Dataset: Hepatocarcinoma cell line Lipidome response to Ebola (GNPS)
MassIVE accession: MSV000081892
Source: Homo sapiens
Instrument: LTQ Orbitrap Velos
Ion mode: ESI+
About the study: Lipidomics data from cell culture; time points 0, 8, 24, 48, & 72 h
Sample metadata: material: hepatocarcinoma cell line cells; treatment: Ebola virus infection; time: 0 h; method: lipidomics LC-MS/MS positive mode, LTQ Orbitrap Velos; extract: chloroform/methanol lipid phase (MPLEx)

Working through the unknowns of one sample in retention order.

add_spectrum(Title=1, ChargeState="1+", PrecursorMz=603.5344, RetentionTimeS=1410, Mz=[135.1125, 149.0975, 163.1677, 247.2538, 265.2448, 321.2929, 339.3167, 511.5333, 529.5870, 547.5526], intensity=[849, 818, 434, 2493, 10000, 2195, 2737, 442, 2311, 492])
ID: Ion formula probably C39H71O4+. Much of the strong signal is not assigned to this ion.

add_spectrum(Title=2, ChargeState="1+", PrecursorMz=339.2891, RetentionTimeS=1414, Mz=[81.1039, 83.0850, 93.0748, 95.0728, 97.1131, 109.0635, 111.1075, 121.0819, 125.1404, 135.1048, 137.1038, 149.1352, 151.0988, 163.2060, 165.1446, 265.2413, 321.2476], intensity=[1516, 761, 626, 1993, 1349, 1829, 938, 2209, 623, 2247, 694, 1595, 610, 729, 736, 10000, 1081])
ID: Composition C21H39O3+; not identified further. A better scan would help confirm this. Much of the strong signal is not assigned to this ion.

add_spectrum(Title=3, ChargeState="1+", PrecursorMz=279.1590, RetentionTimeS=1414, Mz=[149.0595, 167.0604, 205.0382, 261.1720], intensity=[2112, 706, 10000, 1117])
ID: Composition C16H23O4+; not identified further. A better scan would help confirm this. Much of the strong signal is not assigned to this ion.

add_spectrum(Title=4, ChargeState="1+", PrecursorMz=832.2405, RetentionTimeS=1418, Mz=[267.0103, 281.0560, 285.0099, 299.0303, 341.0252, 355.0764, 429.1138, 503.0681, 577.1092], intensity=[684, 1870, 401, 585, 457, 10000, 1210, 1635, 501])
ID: Likely siloxane background ion. A better scan would help confirm this.

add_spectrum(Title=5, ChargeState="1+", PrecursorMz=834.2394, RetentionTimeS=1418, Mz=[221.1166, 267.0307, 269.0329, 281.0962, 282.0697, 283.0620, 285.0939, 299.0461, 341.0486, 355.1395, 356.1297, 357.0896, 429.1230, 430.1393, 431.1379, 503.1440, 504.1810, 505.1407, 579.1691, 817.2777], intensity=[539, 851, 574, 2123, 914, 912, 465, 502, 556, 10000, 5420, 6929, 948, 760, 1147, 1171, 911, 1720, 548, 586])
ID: Likely siloxane background ion. A better scan would help confirm this.

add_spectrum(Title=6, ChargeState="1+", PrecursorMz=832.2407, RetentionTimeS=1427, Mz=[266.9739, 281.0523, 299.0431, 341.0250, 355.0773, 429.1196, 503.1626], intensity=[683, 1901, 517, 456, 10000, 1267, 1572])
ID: Likely siloxane background ion. A better scan would help confirm this.

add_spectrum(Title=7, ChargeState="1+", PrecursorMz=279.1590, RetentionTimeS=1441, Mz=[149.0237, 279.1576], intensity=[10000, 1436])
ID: C16H23O4+; most likely C16H22O4 as [M+H]+. No structure assigned. Likely class: Benzene and substituted derivatives.
Possible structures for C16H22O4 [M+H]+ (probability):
Dibutyl phthalate, CCCCOC(=O)c1ccccc1C(=O)OCCCC (0.27)
Diisobutyl phthalate, CC(C)COC(=O)c1ccccc1C(=O)OCC(C)C (0.07)
Octyl hydrogen phthalate, CCCCCCCCOC(=O)c1ccccc1C(=O)O (0.07)
none of these (0.59)
Fragment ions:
149.0237 = C8H5O3+
279.1576 = precursor

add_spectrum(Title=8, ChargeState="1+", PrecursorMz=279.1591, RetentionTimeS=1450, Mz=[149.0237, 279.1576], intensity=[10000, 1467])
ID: Tentatively Dibutyl phthalate, CCCCOC(=O)c1ccccc1C(=O)OCCCC or a related isomer (C16H22O4, [M+H]+). Likely class: Benzene and substituted derivatives.
Possible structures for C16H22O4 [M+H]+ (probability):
Dibutyl phthalate, CCCCOC(=O)c1ccccc1C(=O)OCCCC (0.52)
Diisobutyl phthalate, CC(C)COC(=O)c1ccccc1C(=O)OCC(C)C (0.07)
MEHP, CCCCC(CC)COC(=O)c1ccccc1C(=O)O (0.05)
none of these (0.36)
Fragment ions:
149.0237 = C8H5O3+
279.1576 = precursor

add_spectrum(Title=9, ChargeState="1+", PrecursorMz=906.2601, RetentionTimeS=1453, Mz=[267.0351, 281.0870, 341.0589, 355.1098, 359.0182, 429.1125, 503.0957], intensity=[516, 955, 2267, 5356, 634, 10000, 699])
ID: Likely siloxane background ion. A better scan would help confirm this.

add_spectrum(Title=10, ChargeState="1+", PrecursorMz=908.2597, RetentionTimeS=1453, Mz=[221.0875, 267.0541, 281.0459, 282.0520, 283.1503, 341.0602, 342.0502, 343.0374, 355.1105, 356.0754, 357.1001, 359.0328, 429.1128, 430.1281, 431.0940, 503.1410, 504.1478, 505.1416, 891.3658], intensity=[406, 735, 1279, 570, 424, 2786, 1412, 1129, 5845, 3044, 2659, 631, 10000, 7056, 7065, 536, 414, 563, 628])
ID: Likely siloxane background ion. A better scan would help confirm this.

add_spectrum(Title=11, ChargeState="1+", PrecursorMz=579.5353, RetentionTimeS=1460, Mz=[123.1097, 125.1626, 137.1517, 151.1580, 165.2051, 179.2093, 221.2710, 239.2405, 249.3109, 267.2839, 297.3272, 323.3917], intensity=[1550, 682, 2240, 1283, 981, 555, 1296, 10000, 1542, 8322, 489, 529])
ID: Composition C37H71O4+; not identified further. A better scan would help confirm this.

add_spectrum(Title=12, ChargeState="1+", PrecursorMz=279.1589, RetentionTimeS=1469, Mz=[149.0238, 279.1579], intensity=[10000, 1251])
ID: C16H23O4+; most likely C16H22O4 as [M+H]+. No structure assigned. Likely class: Benzene and substituted derivatives.
Possible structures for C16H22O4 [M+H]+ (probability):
Dibutyl phthalate, CCCCOC(=O)c1ccccc1C(=O)OCCCC (0.27)
Diisobutyl phthalate, CC(C)COC(=O)c1ccccc1C(=O)OCC(C)C (0.08)
Octyl hydrogen phthalate, CCCCCCCCOC(=O)c1ccccc1C(=O)O (0.07)
2-Methyl butyl propyl phthalate, CCCOC(=O)c1ccccc1C(=O)OCC(C)CC (0.03)
none of these (0.55)
Fragment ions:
149.0238 = C8H5O3+
279.1579 = precursor

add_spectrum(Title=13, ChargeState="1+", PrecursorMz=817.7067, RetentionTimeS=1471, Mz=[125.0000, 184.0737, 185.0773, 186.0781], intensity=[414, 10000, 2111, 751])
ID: Ion formula probably C47H96N2O6P+. What was isolated is the M+2 isotope of that ion.

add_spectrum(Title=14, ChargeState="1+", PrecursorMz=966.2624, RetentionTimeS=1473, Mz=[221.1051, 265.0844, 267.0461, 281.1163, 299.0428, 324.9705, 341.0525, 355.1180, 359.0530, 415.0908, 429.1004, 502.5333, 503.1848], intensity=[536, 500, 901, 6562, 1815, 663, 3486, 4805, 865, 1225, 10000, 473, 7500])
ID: Likely siloxane background ion. A better scan would help confirm this.

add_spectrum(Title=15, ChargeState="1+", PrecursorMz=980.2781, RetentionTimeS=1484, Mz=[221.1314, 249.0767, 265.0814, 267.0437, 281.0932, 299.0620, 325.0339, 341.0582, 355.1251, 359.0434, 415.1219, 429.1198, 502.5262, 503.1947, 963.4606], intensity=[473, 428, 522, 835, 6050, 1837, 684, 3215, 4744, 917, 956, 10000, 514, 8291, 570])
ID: Likely siloxane background ion. A better scan would help confirm this.
